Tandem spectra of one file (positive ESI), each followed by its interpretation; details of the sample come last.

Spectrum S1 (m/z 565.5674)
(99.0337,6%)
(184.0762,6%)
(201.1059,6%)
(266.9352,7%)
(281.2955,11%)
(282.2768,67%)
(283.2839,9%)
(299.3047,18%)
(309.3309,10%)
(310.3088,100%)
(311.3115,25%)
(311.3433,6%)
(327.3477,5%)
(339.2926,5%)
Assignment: [M+H]+ of C36H72N2O2; a weak lead is N-[2-(hexadecanoylamino)ethyl]octadecanamide, CCCCCCCCCCCCCCCCCC(=O)NCCNC(=O)CCCCCCCCCCCCCCC or something close to it. RT = 9.3 min.
Structure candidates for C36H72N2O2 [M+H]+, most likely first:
- N-[2-(hexadecanoylamino)ethyl]octadecanamide, CCCCCCCCCCCCCCCCCC(=O)NCCNC(=O)CCCCCCCCCCCCCCC (0.41)
- something else (0.59)
Peaks:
- m/z 281.2955 C18H37N2+
- m/z 282.2768 C18H36NO+
- m/z 299.3047 C18H39N2O+
- m/z 310.3088 C20H40NO+
- m/z 311.3433 C20H43N2+

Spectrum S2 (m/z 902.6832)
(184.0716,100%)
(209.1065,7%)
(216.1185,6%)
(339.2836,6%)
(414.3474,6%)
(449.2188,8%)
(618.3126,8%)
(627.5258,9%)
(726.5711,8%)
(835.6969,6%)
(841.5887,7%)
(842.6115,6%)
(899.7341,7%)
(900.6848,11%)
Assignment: A weak lead: PS 44:1, C50H96NO10P, [M+H]+. RT = 9.4 min.
Peaks:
- m/z 726.5711 C42H81NO6P+

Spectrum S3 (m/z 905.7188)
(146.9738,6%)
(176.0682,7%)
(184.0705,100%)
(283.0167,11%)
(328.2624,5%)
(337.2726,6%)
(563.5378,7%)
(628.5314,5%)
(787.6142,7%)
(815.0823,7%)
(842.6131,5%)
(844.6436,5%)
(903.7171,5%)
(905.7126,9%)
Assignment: Best ion formula, uncertain: C54H99NO7P+. What was isolated is the M+1 isotope of that ion. RT = 9.4 min

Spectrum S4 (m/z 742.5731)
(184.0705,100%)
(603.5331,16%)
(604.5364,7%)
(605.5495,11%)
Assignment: The ion is C42H81NO7P+. RT = 9.2 min

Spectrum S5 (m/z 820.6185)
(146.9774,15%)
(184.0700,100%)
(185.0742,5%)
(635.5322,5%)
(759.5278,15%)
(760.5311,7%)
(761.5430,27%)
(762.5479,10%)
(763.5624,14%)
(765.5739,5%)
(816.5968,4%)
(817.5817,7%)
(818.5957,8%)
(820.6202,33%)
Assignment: The ion is C48H87NO7P+. A better scan would help confirm this. RT = 8.9 min

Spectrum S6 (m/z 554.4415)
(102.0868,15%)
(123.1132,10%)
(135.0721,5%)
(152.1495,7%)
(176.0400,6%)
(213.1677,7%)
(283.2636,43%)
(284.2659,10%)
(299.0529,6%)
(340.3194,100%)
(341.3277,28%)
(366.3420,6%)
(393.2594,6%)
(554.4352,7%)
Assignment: The ion is C32H60NO6+. Likely class: Fatty Acyls. A better scan would help confirm this. RT = 8.8 min.
Peaks:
- m/z 283.2636 C18H35O2+
- m/z 340.3194 C21H42NO2+
- m/z 554.4352 C32H60NO6+ precursor

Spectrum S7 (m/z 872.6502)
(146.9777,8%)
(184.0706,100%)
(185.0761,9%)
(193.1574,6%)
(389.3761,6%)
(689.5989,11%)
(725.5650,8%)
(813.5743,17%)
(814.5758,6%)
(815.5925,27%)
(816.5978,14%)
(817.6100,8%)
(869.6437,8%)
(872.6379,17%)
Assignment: Best ion formula, uncertain: C52H91NO7P+. RT = 8.9 min

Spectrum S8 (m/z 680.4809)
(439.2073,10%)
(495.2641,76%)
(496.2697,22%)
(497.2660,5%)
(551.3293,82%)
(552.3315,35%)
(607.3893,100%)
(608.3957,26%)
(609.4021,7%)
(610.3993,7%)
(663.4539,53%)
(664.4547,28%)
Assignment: [M+NH4]+ of C42H63O4P; probably Tris(2,4-di-tert-butylphenyl)phosphate, CC(C)(C)c1ccc(OP(=O)(Oc2ccc(C(C)(C)C)cc2C(C)(C)C)Oc2ccc(C(C)(C)C)cc2C(C)(C)C)c(C(C)(C)C)c1 or a near isomer. Likely class: Organic phosphoric acids and derivatives. RT = 8.9 min.
Structure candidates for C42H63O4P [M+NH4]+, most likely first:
- Tris(2,4-di-tert-butylphenyl)phosphate, CC(C)(C)c1ccc(OP(=O)(Oc2ccc(C(C)(C)C)cc2C(C)(C)C)Oc2ccc(C(C)(C)C)cc2C(C)(C)C)c(C(C)(C)C)c1 (0.40)
- something else (0.60)
Peaks:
- m/z 495.2641 C30H40O4P+
- m/z 551.3293 C34H48O4P+
- m/z 607.3893 C38H56O4P+
- m/z 609.4021 C38H58O4P+
- m/z 663.4539 C42H64O4P+

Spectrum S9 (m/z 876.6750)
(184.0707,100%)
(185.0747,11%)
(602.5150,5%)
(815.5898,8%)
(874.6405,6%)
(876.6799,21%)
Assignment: Best ion formula, uncertain: C52H95NO7P+. A better scan would help confirm this. RT = 9.6 min

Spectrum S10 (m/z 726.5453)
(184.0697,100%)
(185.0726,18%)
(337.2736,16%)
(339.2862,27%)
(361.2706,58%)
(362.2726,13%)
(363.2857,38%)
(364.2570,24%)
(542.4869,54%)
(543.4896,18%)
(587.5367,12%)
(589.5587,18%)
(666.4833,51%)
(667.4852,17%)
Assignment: The ion is C41H77NO7P+. Likely class: Glycerophospholipids. A better scan would help confirm this. RT = 9.7 min.
Peaks:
- m/z 337.2736 C21H37O3+
- m/z 339.2862 C21H39O3+
- m/z 361.2706 C23H37O3+
- m/z 363.2857 C23H39O3+
- m/z 364.2570 C18H39NO4P+
- m/z 587.5367 C39H71O3+
- m/z 589.5587 C39H73O3+
- m/z 666.4833 C38H69NO6P+

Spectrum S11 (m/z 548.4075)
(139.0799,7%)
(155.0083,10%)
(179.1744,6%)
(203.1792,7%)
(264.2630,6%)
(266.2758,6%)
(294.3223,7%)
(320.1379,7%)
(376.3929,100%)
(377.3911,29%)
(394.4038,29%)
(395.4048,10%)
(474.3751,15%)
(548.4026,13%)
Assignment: Likely the lipid LPE O-24:2 (C29H58NO6P, [M+H]+). RT = 9.3 min.
Peaks:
- m/z 203.1792 C15H23+
- m/z 376.3929 C26H50N+
- m/z 394.4038 C26H52NO+
- m/z 548.4026 C29H59NO6P+ precursor

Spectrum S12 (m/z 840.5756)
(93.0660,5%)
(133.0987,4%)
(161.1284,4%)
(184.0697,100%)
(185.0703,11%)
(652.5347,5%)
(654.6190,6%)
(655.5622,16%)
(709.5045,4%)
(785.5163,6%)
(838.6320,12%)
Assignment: Best ion formula, uncertain: C46H83NO10P+. RT = 9.7 min

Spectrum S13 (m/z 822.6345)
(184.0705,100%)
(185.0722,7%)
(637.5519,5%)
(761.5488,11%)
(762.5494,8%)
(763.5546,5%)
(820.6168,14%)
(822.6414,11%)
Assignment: The ion is C48H89NO7P+. A better scan would help confirm this. RT = 9.1 min

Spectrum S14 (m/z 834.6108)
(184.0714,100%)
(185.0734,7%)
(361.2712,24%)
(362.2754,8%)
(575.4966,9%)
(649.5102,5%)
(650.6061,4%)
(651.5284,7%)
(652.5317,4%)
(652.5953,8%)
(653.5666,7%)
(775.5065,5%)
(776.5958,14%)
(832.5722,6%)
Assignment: Best ion formula, uncertain: C47H90KNO6P+. Another ion of the same compound would help confirm this. RT = 8.8 min.
Peaks:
- m/z 361.2712 C23H37O3+

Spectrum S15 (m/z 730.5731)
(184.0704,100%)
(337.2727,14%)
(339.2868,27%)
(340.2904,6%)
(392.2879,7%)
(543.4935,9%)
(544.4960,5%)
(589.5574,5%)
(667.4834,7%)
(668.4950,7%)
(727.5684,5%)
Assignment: The ion is C41H81NO7P+. RT = 9.1 min

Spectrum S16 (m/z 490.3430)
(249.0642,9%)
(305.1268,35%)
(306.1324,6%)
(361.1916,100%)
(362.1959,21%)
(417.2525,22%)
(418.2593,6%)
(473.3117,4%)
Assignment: Best ion formula, uncertain: C29H49NO3P+. Likely class: Benzene and substituted derivatives. A better scan would help confirm this. RT = 9.8 min.
Structure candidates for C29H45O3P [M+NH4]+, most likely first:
- bis(2,4-ditert-butylphenyl) methyl phosphite, COP(Oc1ccc(C(C)(C)C)cc1C(C)(C)C)Oc1ccc(C(C)(C)C)cc1C(C)(C)C (0.29)
- CC(C)(C)c1ccc(OP(C)(=O)Oc2ccc(C(C)(C)C)cc2C(C)(C)C)c(C(C)(C)C)c1 (0.08)
- something else (0.63)
Peaks:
- m/z 305.1268 C17H22O3P+
- m/z 361.1916 C21H30O3P+
- m/z 417.2525 C25H38O3P+

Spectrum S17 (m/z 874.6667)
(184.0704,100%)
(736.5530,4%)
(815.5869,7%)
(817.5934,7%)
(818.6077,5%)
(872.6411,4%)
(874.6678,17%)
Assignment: Best ion formula, uncertain: C52H93NO7P+. RT = 9.3 min

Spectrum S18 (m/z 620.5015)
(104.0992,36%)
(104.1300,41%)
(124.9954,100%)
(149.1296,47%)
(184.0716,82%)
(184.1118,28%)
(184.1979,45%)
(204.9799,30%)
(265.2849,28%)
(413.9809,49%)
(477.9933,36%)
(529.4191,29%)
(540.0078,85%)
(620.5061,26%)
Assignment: Best ion formula, uncertain: C34H71NO6P+. Some main peaks are unassigned, so the spectrum may be mixed. RT = 9.3 min

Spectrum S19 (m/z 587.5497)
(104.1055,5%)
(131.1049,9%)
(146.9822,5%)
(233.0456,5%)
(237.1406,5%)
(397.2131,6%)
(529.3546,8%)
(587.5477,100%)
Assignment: The ion is C36H72N2NaO2+. Another ion of the same compound would help confirm this. RT = 9.5 min

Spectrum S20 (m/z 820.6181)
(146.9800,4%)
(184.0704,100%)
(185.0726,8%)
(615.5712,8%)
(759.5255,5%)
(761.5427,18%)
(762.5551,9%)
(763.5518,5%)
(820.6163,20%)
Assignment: Best ion formula, uncertain: C48H87NO7P+. A better scan would help confirm this. RT = 9.6 min

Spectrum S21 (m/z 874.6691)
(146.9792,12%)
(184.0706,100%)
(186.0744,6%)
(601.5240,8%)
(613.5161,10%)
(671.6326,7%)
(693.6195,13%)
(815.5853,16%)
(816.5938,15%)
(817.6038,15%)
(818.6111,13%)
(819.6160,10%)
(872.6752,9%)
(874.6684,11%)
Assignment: Best ion formula, uncertain: C52H93NO7P+. RT = 8.7 min

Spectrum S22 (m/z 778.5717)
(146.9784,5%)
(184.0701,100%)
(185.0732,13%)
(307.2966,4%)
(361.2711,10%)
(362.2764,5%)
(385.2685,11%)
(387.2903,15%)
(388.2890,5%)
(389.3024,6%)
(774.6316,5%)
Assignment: Best ion formula, uncertain: C45H81NO7P+. RT = 9.7 min

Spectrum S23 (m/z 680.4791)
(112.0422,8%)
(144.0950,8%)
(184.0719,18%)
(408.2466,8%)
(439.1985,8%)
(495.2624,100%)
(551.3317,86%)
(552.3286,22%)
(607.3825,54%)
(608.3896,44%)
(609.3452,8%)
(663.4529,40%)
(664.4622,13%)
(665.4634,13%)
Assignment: Best ion formula, uncertain: C42H67NO4P+. Likely class: Organic phosphoric acids and derivatives. RT = 9.5 min.
Peaks:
- m/z 439.1985 C26H32O4P+
- m/z 495.2624 C30H40O4P+
- m/z 551.3317 C34H48O4P+
- m/z 608.3896 C37H55NO4P+
- m/z 663.4529 C42H64O4P+

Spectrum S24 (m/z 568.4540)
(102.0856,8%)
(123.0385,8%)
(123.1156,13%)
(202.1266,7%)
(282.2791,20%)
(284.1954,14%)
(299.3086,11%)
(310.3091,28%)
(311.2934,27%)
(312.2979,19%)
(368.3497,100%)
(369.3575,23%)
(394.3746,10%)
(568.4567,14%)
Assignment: C33H62NO6+; most likely C33H61NO6 as [M+H]+. No structure assigned. A better scan would help confirm this. RT = 9.1 min.
Structure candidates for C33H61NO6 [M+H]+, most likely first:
- CCCCCCCCCCCCCCCCCC(=O)OCCN1C(C)(C)CC(OC(=O)CCC(=O)O)CC1(C)C (in silico) (0.15)
- something else (0.85)
Peaks:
- m/z 123.1156 C9H15+
- m/z 282.2791 C18H36NO+
- m/z 310.3091 C20H40NO+
- m/z 311.2934 C20H39O2+
- m/z 368.3497 C23H46NO2+
- m/z 568.4567 C33H62NO6+ precursor

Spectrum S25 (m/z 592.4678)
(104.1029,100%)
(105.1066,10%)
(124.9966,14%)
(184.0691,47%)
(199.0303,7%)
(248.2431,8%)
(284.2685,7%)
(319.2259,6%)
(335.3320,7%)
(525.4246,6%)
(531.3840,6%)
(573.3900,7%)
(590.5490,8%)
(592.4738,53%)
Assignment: The ion is C32H67NO6P+. A better scan would help confirm this. Some main peaks are unassigned, so the spectrum may be mixed. RT = 9.5 min

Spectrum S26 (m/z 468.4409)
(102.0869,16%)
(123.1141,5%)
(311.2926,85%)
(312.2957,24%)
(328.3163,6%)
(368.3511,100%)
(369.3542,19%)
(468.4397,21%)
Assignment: [M+H]+ of C29H57NO3; a weak lead is CCCCCCCCCCCCCCCCCC(=O)OCCN1C(C)(C)CC(O)CC1(C)C or something close to it. Likely class: Fatty Acyls. A better scan would help confirm this. RT = 9.1 min.
Structure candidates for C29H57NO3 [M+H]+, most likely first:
- CCCCCCCCCCCCCCCCCC(=O)OCCN1C(C)(C)CC(O)CC1(C)C (0.70)
- something else (0.30)
Peaks:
- m/z 311.2926 C20H39O2+
- m/z 368.3511 C23H46NO2+
- m/z 468.4397 C29H58NO3+ precursor

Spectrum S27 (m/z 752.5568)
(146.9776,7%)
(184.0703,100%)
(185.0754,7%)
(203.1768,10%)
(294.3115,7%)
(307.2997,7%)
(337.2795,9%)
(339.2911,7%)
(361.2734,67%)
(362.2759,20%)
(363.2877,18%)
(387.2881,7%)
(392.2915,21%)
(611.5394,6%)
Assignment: The ion is C43H79NO7P+. A better scan would help confirm this. RT = 9.2 min

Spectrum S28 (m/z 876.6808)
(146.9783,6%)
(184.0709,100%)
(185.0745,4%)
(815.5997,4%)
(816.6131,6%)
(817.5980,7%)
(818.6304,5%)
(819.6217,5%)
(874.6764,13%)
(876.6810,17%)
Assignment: Best ion formula, uncertain: C50H96NNaO7P+. RT = 8.9 min.
Peaks:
- m/z 818.6304 C47H90NNaO6P+
- m/z 819.6217 C47H89NaO7P+

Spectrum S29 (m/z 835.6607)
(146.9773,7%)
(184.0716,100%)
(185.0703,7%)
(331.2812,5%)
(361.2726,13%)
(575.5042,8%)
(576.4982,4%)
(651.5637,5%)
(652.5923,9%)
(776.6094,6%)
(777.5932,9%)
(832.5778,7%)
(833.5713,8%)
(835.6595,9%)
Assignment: A weak lead: SM 44:5;O2, C49H91N2O6P, [M+H]+. A better scan would help confirm this. RT = 9.2 min.
Peaks:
- m/z 185.0703 C11H9N2O+
- m/z 777.5932 C45H82N2O6P+
- m/z 835.6595 C49H92N2O6P+ precursor

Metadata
Sample origin: Homo sapiens
Mass spectrometer: maXis
Extract: ethyl acetate and methanol
Material: sputum
Method: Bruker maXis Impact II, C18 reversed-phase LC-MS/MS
Clinical group: cystic fibrosis
Study: Longitudinal CF Sputum Samples
